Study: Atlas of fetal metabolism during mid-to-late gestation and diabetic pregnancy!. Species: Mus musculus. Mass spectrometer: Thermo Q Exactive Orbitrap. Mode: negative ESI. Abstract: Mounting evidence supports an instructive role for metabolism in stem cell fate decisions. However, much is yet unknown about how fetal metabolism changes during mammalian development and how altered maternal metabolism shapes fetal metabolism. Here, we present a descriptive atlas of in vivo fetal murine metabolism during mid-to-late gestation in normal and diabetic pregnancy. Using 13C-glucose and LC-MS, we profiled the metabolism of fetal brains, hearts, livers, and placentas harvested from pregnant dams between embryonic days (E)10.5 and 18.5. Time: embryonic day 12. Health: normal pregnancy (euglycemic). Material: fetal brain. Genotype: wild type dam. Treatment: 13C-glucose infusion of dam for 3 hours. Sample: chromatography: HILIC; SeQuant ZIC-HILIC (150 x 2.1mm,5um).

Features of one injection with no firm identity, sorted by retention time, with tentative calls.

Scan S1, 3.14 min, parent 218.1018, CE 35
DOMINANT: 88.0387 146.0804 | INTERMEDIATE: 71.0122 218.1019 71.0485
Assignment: Ion formula C9H16NO5-; adduct and structure open.

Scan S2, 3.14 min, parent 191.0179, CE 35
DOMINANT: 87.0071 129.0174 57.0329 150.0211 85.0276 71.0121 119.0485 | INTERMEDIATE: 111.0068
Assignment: Ion formula C6H7O7-; adduct and structure open. Much of the strong signal is not assigned to this ion.

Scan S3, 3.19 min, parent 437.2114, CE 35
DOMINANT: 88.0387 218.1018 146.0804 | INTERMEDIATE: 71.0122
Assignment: Ion formula C18H33N2O10-; adduct and structure open.

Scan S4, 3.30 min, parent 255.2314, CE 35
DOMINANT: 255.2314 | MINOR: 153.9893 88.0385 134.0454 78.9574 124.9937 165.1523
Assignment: Likely formula C16H32O2 ([M-H]-, ion C16H31O2-).

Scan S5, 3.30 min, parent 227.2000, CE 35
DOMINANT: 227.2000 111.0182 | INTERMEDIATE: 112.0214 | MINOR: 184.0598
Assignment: Best ion formula, uncertain: C14H27O2-.

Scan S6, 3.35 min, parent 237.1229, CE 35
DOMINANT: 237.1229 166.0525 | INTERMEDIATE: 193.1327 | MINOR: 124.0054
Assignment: Best ion formula, uncertain: C12H17N2O3-. This scan alone may not settle the call.

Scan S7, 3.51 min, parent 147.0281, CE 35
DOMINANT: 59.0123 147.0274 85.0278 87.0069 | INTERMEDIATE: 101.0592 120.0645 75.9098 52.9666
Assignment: Ion formula C5H7O5-; adduct and structure open. This scan alone may not settle the call. Much of the strong signal is not assigned to this ion. The spectrum may be mixed.

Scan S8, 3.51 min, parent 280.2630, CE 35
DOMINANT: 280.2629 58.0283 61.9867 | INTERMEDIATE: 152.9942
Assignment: Best ion formula, uncertain: C18H34NO-. Much of the strong signal is not assigned to this ion.

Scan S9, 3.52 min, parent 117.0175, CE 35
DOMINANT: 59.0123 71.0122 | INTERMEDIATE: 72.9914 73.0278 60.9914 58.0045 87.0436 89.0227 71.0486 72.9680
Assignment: Neutral losses: CO2 to 73.0278, CH2O2 to 71.0122.

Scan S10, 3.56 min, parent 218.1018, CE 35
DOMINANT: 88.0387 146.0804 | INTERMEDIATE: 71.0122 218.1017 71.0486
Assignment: C9H17NO5, seen as [M-H]-; assigned to pantothenic acid, CC(C)(CO)C(O)C(=O)NCCC(=O)O.

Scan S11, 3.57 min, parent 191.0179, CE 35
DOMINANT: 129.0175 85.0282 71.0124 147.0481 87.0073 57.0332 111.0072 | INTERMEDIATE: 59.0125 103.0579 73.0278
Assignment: Likely formula C6H8O7 ([M-H]-, ion C6H7O7-).

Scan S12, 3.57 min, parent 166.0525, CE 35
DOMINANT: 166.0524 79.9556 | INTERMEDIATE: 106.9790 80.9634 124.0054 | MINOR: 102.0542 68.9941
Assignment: Reads as inorganic or metal-containing ion. This scan alone may not settle the call. The spectrum may be mixed.

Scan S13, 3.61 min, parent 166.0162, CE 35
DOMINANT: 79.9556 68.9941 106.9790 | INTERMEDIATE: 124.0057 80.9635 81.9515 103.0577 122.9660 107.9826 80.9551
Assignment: Reads as inorganic or metal-containing ion.

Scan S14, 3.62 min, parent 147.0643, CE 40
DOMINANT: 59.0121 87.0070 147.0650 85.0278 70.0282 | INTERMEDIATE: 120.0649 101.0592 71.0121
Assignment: Ion formula C6H11O4-; adduct and structure open. This scan alone may not settle the call. Much of the strong signal is not assigned to this ion.

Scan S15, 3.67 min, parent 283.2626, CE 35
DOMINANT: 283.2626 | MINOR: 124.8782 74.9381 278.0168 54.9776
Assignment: Best ion formula, uncertain: C18H35O2-.
